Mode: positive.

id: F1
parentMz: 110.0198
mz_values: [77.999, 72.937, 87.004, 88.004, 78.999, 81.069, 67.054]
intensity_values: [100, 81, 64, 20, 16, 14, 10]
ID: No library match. No formula scored well. Retention time: 11.0 min.

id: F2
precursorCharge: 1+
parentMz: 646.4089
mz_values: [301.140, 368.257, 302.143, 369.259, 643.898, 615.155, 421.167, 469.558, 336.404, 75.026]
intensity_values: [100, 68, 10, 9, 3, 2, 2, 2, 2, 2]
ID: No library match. Formula candidates: C32H65KNO7S+ (score 0.09, explains 76%). Retention time: 11.4 min.

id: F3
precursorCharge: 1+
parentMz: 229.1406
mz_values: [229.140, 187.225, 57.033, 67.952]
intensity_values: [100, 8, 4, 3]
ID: Composition C10H22NaO4+; not identified further. This ion alone may not settle the call. Retention time: 11.6 min.

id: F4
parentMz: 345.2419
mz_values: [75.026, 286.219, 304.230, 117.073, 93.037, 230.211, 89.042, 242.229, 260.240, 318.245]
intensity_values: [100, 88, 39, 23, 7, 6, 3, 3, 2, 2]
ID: Ion formula probably C22H33O3+. This ion alone may not settle the call. Much of the strong signal is not assigned to this ion. Retention time: 11.7 min.

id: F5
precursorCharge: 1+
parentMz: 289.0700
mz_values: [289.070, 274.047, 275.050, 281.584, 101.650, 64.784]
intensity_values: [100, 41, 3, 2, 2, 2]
ann: ["C15H13O6+ (precursor)", "C14H10O6+•", null, null, null, null]
ID: Ion C15H13O6+, likely [M+H]+ of C15H12O6; structure open. Estimated probability 0.79. Retention time: 12.4 min.

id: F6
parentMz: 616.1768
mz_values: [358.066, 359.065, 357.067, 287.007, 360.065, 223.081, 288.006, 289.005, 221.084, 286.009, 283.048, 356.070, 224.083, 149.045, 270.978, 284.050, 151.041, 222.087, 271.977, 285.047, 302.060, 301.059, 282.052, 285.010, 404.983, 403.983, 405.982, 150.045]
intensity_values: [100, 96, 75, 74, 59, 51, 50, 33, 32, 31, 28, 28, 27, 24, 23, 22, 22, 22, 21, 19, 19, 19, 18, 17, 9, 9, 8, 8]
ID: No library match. Formula candidates: C28H30N3O13+ (score 0.13, explains 96%). Retention time: 13.4 min.

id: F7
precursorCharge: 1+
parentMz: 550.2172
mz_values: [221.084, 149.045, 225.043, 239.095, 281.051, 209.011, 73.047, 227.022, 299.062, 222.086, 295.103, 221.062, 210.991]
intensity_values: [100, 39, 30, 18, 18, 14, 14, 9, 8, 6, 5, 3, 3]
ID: Reads as siloxane background ion. Estimated probability 0.95. Retention time: 14.3 min.

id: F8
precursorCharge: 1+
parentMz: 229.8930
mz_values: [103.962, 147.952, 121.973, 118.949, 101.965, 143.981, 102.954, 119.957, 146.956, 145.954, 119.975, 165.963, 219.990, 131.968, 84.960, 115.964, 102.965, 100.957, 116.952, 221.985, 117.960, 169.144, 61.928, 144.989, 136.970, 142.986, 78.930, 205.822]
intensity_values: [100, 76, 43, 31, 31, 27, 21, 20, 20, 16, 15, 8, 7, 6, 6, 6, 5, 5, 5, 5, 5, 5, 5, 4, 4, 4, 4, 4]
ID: Reads as inorganic or metal-containing ion. Estimated probability 0.65. Retention time: 14.4 min.

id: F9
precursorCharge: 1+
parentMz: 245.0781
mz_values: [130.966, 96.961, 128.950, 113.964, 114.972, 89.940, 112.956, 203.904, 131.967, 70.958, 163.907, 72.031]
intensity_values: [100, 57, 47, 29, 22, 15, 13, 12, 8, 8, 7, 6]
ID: Composition C12H14NaO4+; not identified further. This ion alone may not settle the call. Much of the strong signal is not assigned to this ion. Retention time: 15.0 min.

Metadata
Organisms in the study include: Aspergillaceae sp., Meruliaceae sp.
Instrument: Q Exactive Plus
Sample metadata: material: surface swab of wetted wood coupon (microbial growth); method: reverse phase LC-MS/MS, Q Exactive Plus; extract: ethanol swab extract
Dataset: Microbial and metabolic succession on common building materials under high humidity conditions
